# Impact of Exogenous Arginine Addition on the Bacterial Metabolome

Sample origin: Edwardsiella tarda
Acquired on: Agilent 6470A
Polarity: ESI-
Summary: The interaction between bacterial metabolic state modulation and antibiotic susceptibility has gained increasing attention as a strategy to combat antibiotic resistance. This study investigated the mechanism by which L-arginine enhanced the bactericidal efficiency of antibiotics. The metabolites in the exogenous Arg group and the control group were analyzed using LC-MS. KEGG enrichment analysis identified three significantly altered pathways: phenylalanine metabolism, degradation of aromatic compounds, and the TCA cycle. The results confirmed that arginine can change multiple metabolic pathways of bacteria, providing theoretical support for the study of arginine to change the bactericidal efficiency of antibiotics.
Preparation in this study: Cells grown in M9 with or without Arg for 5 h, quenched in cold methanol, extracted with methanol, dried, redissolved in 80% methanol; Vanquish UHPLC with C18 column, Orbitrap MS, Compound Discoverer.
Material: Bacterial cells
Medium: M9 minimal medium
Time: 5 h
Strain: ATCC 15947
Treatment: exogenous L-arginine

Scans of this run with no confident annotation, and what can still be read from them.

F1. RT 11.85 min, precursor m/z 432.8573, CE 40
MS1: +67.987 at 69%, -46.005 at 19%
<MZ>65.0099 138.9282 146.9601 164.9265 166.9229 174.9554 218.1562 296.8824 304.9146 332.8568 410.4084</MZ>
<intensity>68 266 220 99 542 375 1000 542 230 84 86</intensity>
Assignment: Reads as inorganic or metal-containing ion. Confidence 0.65.

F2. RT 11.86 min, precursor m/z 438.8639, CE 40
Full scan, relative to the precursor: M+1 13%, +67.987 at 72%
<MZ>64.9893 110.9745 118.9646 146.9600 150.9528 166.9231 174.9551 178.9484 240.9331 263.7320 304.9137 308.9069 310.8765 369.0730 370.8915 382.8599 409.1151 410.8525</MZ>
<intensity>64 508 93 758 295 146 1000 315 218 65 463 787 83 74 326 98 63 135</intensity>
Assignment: Reads as inorganic or metal-containing ion. Confidence 0.80.

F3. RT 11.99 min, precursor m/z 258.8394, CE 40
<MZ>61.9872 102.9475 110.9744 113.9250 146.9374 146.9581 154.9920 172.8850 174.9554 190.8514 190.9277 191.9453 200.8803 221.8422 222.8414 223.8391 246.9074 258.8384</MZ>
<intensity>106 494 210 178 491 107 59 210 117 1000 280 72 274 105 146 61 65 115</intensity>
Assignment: Reads as inorganic or metal-containing ion. Confidence 0.65. The spectrum may be mixed.

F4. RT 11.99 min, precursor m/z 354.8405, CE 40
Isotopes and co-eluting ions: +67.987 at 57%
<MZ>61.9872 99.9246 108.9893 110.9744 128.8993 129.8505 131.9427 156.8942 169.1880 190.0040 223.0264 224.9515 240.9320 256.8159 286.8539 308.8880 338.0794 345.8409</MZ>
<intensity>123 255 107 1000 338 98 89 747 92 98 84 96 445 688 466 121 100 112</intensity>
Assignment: Reads as inorganic or metal-containing ion. Confidence 0.65.
